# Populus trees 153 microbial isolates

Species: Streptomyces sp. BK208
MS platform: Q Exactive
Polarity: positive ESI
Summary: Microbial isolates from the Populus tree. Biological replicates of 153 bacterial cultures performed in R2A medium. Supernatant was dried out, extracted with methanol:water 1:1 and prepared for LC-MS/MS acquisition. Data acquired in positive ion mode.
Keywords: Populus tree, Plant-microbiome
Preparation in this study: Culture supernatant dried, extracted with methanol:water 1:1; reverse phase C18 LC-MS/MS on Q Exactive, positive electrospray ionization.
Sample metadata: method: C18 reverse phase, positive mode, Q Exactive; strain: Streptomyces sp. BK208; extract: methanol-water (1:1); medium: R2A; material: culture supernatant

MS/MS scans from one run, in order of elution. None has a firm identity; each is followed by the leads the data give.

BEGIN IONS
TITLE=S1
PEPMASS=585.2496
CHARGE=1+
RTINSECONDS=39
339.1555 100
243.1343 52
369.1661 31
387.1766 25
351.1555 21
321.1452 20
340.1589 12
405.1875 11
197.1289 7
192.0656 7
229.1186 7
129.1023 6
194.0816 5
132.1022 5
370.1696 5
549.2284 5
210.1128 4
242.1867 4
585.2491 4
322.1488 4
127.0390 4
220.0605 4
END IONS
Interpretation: Losses from the precursor: C6H12O6 to 405.1875. Fragments with one fitting formula: 129.1023 C6H13N2O+. No formula scored well. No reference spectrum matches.

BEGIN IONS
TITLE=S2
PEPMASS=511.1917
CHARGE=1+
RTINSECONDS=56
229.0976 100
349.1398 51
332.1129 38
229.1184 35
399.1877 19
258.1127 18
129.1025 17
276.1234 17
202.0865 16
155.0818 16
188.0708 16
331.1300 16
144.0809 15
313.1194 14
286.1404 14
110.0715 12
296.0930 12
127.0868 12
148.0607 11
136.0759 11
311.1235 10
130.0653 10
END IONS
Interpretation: Ion C23H31N2O11+, likely [M+H]+ of C23H30N2O11; structure open. Confidence 0.90.
Assigned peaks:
127.0868: C6H11N2O+
129.1025: C6H13N2O+
130.0653: C9H8N+
136.0759: C8H10NO+
144.0809: C10H10N+
148.0607: C5H10NO4+
155.0818: C7H11N2O2+
188.0708: C11H10NO2+
202.0865: C12H12NO2+
229.0976: C13H13N2O2+
229.1184: C10H17N2O4+
258.1127: C15H16NO3+
276.1234: C15H18NO4+
286.1404: C14H22O6+•
311.1235: C14H19N2O6+
313.1194: C17H17N2O4+
331.1300: C17H19N2O5+
332.1129: C17H18NO6+
349.1398: C17H21N2O6+
399.1877: C19H29NO8+•

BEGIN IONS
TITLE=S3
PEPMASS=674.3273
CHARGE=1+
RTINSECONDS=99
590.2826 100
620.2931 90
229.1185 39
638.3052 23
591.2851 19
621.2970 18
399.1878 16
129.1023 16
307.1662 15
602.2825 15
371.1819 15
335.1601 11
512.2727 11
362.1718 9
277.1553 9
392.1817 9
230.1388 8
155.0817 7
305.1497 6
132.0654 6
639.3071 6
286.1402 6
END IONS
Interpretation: Losses from the precursor: 2 H2O to 638.3052. Fragments with one fitting formula: 155.0817 C7H11N2O2+, 132.0654 C5H10NO3+, 129.1023 C6H13N2O+. No formula scored well. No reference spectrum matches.

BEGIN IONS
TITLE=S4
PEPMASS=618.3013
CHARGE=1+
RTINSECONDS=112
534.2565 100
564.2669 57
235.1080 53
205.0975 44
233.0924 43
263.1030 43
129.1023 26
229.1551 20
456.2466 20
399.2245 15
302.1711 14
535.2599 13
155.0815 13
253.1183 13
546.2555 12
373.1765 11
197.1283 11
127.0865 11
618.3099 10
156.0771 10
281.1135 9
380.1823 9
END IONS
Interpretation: Fragments with one fitting formula: 156.0771 C6H10N3O2+, 155.0815 C7H11N2O2+, 129.1023 C6H13N2O+, 127.0865 C6H11N2O+. No formula scored well. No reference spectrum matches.

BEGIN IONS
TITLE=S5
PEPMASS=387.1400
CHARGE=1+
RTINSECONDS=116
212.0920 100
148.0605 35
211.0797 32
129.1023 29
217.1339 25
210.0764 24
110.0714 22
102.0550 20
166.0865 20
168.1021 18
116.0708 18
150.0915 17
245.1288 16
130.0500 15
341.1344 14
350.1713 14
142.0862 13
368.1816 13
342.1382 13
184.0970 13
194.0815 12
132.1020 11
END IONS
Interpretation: Ion C16H23N2O9+, likely [M+H]+ of C16H22N2O9; structure open. A better scan would help confirm this. Confidence 0.89.
Assigned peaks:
102.0550: C4H8NO2+
116.0708: C5H10NO2+
129.1023: C6H13N2O+
130.0500: C5H8NO3+
132.1020: C6H14NO2+
142.0862: C7H12NO2+
148.0605: C5H10NO4+
150.0915: C9H12NO+
166.0865: C9H12NO2+
168.1021: C9H14NO2+
184.0970: C9H14NO3+
194.0815: C10H12NO3+
210.0764: C10H12NO4+
212.0920: C10H14NO4+
217.1339: C13H17N2O+
245.1288: C14H17N2O2+
341.1344: C15H21N2O7+ (loss of CH2O2)

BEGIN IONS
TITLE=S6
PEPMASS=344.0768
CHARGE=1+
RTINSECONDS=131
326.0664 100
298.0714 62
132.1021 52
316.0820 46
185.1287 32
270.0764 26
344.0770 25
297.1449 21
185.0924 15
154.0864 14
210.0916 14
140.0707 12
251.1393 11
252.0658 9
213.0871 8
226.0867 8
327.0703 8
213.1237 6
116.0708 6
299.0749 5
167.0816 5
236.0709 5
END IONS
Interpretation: Ion C17H14NO7+, likely [M+H]+ of C17H13NO7; structure open. Confidence 0.85.
Assigned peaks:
210.0916: C14H12NO+
226.0867: C14H12NO2+
236.0709: C15H10NO2+
252.0658: C15H10NO3+ (loss of C2H4O4)
270.0764: C15H12NO4+ (loss of C2H2O3)
298.0714: C16H12NO5+ (loss of CH2O2)
316.0820: C16H14NO6+ (loss of CO)
326.0664: C17H12NO6+ (loss of H2O)
344.0770: precursor

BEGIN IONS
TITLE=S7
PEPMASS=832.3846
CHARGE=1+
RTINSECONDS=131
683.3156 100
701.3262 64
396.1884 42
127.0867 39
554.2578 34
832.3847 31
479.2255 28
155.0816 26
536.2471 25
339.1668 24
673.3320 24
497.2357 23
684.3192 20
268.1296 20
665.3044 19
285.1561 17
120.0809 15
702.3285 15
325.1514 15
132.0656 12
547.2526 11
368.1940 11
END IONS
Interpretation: Fragments with one fitting formula: 155.0816 C7H11N2O2+, 132.0656 C5H10NO3+, 127.0867 C6H11N2O+. No formula scored well. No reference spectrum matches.

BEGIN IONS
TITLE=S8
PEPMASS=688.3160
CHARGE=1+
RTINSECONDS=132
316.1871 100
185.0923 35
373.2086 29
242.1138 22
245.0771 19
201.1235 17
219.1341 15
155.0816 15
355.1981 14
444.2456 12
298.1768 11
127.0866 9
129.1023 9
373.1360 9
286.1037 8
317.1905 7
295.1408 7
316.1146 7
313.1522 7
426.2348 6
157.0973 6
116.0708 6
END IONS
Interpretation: Fragments with one fitting formula: 157.0973 C7H13N2O2+, 155.0816 C7H11N2O2+, 129.1023 C6H13N2O+, 127.0866 C6H11N2O+, 116.0708 C5H10NO2+. No formula scored well. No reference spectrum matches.

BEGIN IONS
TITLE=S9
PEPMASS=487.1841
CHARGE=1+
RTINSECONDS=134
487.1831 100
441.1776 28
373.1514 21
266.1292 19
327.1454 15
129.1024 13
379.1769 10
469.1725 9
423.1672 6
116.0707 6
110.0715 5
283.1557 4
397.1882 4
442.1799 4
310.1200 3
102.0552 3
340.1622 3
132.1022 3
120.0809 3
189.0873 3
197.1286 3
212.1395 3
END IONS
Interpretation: Ion C23H27N4O8+, likely [M+H]+ of C23H26N4O8; structure open. Confidence 0.89.
Assigned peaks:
102.0552: C4H8NO2+
110.0715: C5H8N3+
116.0707: C5H10NO2+
129.1024: C6H13N2O+
132.1022: C6H14NO2+
189.0873: C7H13N2O4+
197.1286: C10H17N2O2+
212.1395: C10H18N3O2+
266.1292: C16H16N3O+
283.1557: C16H19N4O+
373.1514: C18H21N4O5+
397.1882: C21H25N4O4+ (loss of C2H2O4)
423.1672: C22H23N4O5+ (loss of CH2O2 + H2O)
441.1776: C22H25N4O6+ (loss of CH2O2)
469.1725: C23H25N4O7+ (loss of H2O)
487.1831: precursor

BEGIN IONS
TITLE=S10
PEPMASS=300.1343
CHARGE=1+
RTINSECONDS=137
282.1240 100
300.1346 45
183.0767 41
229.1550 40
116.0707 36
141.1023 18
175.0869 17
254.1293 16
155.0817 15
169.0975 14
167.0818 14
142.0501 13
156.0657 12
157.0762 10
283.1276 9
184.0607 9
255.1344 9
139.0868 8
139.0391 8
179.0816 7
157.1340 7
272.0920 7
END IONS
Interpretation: Ion C16H18N3O3+, likely [M+H]+ of C16H17N3O3; structure open. Confidence 0.88.
Assigned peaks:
116.0707: C5H10NO2+
139.0391: C7H7O3+
139.0868: C7H11N2O+
141.1023: C7H13N2O+
142.0501: C6H8NO3+
155.0817: C7H11N2O2+
156.0657: C7H10NO3+
157.0762: C10H9N2+
167.0818: C8H11N2O2+
169.0975: C8H13N2O2+
175.0869: C10H11N2O+
179.0816: C9H11N2O2+
183.0767: C8H11N2O3+
254.1293: C15H16N3O+ (loss of CH2O2)
282.1240: C16H16N3O2+ (loss of H2O)
300.1346: precursor
Candidates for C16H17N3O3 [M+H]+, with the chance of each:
45% O=C1C2CC3(O)c4ccccc4NC3N2C(=O)C2CCCN12
3% O=C1NC(CC23OC2Nc2ccccc23)C(=O)N2CCCC12 (in silico)
52% other

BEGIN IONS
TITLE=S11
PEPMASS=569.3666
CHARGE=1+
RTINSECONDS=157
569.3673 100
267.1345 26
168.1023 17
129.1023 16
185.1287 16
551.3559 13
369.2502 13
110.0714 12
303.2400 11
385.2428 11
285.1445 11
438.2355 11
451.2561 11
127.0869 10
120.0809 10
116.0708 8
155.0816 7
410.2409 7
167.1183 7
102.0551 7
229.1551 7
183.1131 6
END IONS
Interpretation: Ion formula probably C27H49N6O7+. Another ion of the same compound would help confirm this. Confidence 0.63.
Assigned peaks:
102.0551: C4H8NO2+
110.0714: C5H8N3+
116.0708: C5H10NO2+
127.0869: C6H11N2O+
129.1023: C6H13N2O+
155.0816: C7H11N2O2+
167.1183: C9H15N2O+
168.1023: C9H14NO2+
183.1131: C9H15N2O2+
185.1287: C9H17N2O2+
229.1551: C11H21N2O3+
285.1445: C13H21N2O5+
303.2400: C14H31N4O3+
369.2502: C18H33N4O4+
410.2409: C19H32N5O5+
438.2355: C20H32N5O6+
451.2561: C22H35N4O6+
551.3559: C27H47N6O6+ (loss of H2O)
569.3673: precursor

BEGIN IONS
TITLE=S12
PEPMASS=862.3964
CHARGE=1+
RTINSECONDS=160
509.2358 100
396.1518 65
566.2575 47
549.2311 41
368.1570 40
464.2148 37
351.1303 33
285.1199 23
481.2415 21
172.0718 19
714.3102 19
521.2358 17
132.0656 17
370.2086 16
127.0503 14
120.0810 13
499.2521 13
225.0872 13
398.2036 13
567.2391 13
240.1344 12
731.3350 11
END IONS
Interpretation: Fragments with one fitting formula: 172.0718 C6H10N3O3+, 132.0656 C5H10NO3+, 127.0503 C5H7N2O2+. No formula scored well. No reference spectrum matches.

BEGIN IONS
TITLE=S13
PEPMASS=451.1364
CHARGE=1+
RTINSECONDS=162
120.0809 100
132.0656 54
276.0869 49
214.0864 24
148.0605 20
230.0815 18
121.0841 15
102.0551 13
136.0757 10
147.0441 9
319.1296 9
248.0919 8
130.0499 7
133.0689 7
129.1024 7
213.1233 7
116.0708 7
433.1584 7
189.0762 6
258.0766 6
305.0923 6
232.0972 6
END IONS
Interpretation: Tentative formulas, best first: C21H19N6O6+ (score 0.69, explains 93%); C20H23N2O10+ (score 0.20, explains 88%); C21H27N2O5S2+ (score 0.10, explains 92%). The first would be C21H18N6O6 as [M+H]+. Under C21H19N6O6+: peaks explained: 305.0923 C18H13N2O3+, 276.0869 C14H14NO5+, 248.0919 C13H14NO4+, 232.0972 C13H14NO3+, 230.0815 C13H12NO3+, 214.0864 C13H12NO2+, 148.0605 C5H10NO4+, 147.0441 C9H7O2+, 136.0757 C8H10NO+, 132.0656 C5H10NO3+, 130.0499 C5H8NO3+, 116.0708 C5H10NO2+, 102.0551 C4H8NO2+. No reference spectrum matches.

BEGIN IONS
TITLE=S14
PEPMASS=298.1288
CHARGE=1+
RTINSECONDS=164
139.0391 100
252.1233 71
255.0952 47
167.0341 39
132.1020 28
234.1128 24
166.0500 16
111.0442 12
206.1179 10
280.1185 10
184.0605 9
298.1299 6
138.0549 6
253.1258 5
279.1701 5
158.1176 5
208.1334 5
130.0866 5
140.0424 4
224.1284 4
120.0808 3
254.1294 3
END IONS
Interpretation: Ion C14H20NO6+, likely [M+H]+ of C14H19NO6; structure open. Confidence 0.83.
Assigned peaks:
111.0442: C6H7O2+
130.0866: C6H12NO2+
132.1020: C6H14NO2+
138.0549: C7H8NO2+
139.0391: C7H7O3+
158.1176: C8H16NO2+
166.0500: C8H8NO3+
167.0341: C8H7O4+
184.0605: C8H10NO4+
206.1179: C12H16NO2+ (loss of C2H4O4)
208.1334: C12H18NO2+ (loss of C2H2O4)
234.1128: C13H16NO3+ (loss of CH2O2 + H2O)
252.1233: C13H18NO4+ (loss of CH2O2)
280.1185: C14H18NO5+ (loss of H2O)
298.1299: precursor

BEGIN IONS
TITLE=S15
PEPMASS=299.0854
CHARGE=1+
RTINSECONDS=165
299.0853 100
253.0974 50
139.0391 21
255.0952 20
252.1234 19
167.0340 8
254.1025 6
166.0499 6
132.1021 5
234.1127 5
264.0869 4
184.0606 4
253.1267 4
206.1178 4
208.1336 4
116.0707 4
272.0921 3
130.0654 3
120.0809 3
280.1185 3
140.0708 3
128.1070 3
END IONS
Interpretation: Losses from the precursor: CO2 to 255.0952. Fragments with one fitting formula: 140.0708 C7H10NO2+, 139.0391 C7H7O3+, 132.1021 C6H14NO2+, 130.0654 C9H8N+, 116.0707 C5H10NO2+. No formula scored well. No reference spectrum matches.
